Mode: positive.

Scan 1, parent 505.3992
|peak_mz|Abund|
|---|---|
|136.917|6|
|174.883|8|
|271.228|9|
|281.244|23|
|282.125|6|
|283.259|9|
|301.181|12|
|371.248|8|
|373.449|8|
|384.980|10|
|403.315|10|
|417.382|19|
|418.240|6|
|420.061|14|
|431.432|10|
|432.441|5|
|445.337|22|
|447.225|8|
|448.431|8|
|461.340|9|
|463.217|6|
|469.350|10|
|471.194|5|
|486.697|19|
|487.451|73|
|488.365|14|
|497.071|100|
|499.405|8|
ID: Tentative composition C30H53N2O4+. A better scan would help confirm this. Some main peaks are unassigned, so the spectrum may be mixed. It comes off at 918 s.

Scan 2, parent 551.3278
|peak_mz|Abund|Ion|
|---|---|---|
|327.078|3||
|383.141|28|C22H24O4P+|
|439.203|100|C26H32O4P+|
|495.266|18|C30H40O4P+ (C4H8 lost)|
ID: [M+H]+ of C34H47O4P; best candidate, uncertain: bis(2,4-ditert-butylphenyl) phenyl phosphate, CC(C)(C)c1ccc(OP(=O)(Oc2ccccc2)Oc2ccc(C(C)(C)C)cc2C(C)(C)C)c(C(C)(C)C)c1. Likely class: Organic phosphoric acids and derivatives. Estimated probability 0.55. It comes off at 902 s.
Possible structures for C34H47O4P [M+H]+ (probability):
0.55 bis(2,4-ditert-butylphenyl) phenyl phosphate, CC(C)(C)c1ccc(OP(=O)(Oc2ccccc2)Oc2ccc(C(C)(C)C)cc2C(C)(C)C)c(C(C)(C)C)c1
0.45 not listed

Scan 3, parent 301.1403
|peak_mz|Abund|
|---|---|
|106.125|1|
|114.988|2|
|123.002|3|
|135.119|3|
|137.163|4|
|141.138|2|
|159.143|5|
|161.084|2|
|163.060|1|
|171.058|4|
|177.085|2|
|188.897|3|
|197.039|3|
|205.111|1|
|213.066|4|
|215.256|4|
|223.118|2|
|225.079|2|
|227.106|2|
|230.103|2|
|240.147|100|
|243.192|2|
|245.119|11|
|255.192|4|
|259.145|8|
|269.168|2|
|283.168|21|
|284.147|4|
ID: Ion formula C16H22NaO4+; adduct and structure open. This ion alone may not settle the call. It comes off at 921 s.

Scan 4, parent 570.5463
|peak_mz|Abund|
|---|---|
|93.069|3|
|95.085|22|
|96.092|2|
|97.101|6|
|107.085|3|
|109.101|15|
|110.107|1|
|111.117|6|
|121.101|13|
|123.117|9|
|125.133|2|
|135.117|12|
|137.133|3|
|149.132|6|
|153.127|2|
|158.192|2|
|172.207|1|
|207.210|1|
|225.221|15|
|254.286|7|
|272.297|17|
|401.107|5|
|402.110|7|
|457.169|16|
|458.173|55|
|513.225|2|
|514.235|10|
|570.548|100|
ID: Low-mass fragments fit 149.132 C11H17+, 137.133 C10H17+, 135.117 C10H15+, 123.117 C9H15+, 121.101 C9H13+, 111.117 C8H15+, 109.101 C8H13+, 107.085 C8H11+, 97.101 C7H13+, 95.085 C7H11+, 93.069 C7H9+. It comes off at 940 s.

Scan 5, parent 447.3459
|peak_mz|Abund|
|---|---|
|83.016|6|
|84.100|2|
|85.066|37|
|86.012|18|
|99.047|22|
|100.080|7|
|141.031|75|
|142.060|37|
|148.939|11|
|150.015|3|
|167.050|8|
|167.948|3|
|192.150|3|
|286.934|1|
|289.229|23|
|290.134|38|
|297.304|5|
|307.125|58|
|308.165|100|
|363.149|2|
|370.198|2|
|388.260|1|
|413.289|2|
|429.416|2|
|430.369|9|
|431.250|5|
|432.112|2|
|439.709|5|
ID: Tentative composition C28H47O4+. Some main peaks are unassigned, so the spectrum may be mixed. It comes off at 895 s.

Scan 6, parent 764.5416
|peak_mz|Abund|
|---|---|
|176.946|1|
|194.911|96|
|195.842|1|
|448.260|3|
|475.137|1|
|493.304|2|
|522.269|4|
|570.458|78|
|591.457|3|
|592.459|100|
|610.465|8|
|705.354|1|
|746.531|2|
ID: Tentative composition C40H79NO10P+. A better scan would help confirm this. It comes off at 960 s.

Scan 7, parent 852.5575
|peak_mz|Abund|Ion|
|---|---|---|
|203.006|1||
|265.113|2||
|283.015|100|C15H8O4P+|
|284.007|1||
|401.267|1||
|569.622|1||
|570.540|41||
|581.328|1||
|592.531|41|C37H70NO4+|
|610.450|10||
ID: Tentative composition C43H83NO13P+. Likely class: Glycerophospholipids. This ion alone may not settle the call. Estimated probability 0.88. It comes off at 932 s.

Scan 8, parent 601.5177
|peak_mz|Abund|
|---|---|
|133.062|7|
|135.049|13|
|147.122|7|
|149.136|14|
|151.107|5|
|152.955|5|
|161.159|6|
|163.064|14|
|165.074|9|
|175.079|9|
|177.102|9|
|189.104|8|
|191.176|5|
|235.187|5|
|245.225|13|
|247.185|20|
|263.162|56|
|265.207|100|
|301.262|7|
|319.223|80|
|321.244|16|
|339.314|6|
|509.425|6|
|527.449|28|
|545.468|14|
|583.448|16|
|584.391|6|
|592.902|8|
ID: Tentative composition C39H69O4+. It comes off at 919 s.

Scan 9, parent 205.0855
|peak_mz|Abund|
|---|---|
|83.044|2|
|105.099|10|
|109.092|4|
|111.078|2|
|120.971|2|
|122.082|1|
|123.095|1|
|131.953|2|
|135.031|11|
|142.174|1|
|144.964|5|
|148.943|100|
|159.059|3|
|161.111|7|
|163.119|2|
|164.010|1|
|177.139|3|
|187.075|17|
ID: Ion formula C12H13O3+; adduct and structure open. A better scan would help confirm this. Some main peaks are unassigned, so the spectrum may be mixed. It comes off at 915 s.

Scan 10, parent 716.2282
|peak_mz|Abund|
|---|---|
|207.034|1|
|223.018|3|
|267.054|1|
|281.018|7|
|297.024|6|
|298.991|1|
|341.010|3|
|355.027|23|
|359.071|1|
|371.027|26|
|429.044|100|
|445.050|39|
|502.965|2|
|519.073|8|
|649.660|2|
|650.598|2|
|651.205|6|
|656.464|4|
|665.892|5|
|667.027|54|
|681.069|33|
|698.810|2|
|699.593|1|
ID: Reads as siloxane background ion. A better scan would help confirm this. Estimated probability 0.93. It comes off at 911 s.

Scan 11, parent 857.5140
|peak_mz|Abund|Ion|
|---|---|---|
|203.088|1||
|265.008|2||
|282.975|100||
|415.174|2||
|575.465|43||
|577.222|1||
|595.240|2||
|597.451|94||
|601.224|4||
|615.447|8|C34H63O9+|
|839.545|1||
ID: Tentative composition C43H79NaO13P+. Likely class: Glycerophospholipids. A better scan would help confirm this. Estimated probability 0.84. It comes off at 909 s.

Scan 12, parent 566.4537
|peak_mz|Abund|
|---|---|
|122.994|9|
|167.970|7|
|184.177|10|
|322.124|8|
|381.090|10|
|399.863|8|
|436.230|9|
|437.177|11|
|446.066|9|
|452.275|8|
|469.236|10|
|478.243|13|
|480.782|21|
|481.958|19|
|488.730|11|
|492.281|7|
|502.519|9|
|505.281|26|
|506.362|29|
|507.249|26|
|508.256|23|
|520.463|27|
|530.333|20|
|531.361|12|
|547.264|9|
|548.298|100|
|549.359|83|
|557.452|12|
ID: Ion formula C30H65NO6P+; adduct and structure open. A better scan would help confirm this. Some main peaks are unassigned, so the spectrum may be mixed. It comes off at 885 s.

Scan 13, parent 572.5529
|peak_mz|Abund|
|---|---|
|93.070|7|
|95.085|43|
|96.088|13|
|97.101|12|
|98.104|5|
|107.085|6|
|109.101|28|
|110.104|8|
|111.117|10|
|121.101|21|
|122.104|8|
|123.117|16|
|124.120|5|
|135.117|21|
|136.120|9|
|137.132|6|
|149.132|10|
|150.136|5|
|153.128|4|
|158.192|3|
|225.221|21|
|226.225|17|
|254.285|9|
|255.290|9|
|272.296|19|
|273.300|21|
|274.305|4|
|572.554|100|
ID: Low-mass fragments fit 153.128 C10H17O+, 149.132 C11H17+, 137.132 C10H17+, 135.117 C10H15+, 123.117 C9H15+, 121.101 C9H13+, 111.117 C8H15+, 109.101 C8H13+, 107.085 C8H11+, 97.101 C7H13+, 95.085 C7H11+, 93.070 C7H9+. It comes off at 961 s.

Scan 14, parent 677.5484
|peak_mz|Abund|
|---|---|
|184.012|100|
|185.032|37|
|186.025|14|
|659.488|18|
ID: Reads as inorganic or metal-containing ion. A better scan would help confirm this. Estimated probability 0.78. It comes off at 964 s.

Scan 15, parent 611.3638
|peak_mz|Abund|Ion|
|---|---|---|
|443.178|13|C28H28O3P+|
|499.240|100|C32H36O3P+|
|555.303|24|C36H44O3P+ (C4H8 lost)|
|611.365|2|C40H52O3P+ (precursor)|
ID: Tentative composition C40H52O3P+. Likely class: Benzene and substituted derivatives. Estimated probability 0.66. It comes off at 941 s.
Possible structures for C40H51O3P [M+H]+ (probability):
0.10 CC(C)(C)c1ccc(OP(Oc2ccc(-c3ccccc3)cc2)Oc2ccc(C(C)(C)C)cc2C(C)(C)C)c(C(C)(C)C)c1 (in silico)
0.90 not listed

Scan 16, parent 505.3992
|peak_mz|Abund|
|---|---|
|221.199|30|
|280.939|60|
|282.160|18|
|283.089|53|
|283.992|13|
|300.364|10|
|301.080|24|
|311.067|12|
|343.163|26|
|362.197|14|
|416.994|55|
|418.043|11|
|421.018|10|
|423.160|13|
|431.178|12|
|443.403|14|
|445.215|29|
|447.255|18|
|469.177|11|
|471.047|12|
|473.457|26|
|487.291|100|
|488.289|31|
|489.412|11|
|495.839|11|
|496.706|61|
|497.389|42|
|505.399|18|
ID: Tentative composition C30H53N2O4+. A better scan would help confirm this. Some main peaks are unassigned, so the spectrum may be mixed. It comes off at 940 s.

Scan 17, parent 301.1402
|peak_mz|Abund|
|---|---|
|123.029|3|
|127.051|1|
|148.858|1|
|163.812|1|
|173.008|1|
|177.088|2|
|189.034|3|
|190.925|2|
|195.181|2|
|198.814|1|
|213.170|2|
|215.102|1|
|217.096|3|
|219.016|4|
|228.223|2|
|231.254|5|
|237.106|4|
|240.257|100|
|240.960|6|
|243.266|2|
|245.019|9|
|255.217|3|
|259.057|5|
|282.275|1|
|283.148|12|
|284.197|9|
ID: Tentative composition C16H22NaO4+. A better scan would help confirm this. It comes off at 891 s.

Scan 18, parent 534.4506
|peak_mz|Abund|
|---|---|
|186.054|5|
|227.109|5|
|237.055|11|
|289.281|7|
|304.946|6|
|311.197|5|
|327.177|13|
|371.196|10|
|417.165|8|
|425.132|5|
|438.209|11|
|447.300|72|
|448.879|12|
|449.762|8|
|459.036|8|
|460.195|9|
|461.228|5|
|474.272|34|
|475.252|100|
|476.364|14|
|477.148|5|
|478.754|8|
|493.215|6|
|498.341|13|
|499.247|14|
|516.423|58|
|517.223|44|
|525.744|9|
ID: Tentative composition C33H60NO4+. A better scan would help confirm this. Some main peaks are unassigned, so the spectrum may be mixed. It comes off at 914 s.

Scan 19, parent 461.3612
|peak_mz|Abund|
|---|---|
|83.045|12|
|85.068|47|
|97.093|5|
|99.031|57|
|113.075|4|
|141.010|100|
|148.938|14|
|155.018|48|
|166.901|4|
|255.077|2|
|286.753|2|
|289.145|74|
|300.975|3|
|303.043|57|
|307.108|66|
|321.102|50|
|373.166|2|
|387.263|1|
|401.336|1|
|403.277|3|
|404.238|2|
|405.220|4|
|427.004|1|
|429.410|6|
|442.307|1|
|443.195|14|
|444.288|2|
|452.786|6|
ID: Tentative composition C29H49O4+. A better scan would help confirm this. Some main peaks are unassigned, so the spectrum may be mixed. It comes off at 961 s.

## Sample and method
Species: Homo sapiens
Instrument: LTQ Velos ETD
Method: LC-MS/MS lipidomics positive mode
Clinical group: undiagnosed disease network participant (proband or relative)
Material: blood plasma
Data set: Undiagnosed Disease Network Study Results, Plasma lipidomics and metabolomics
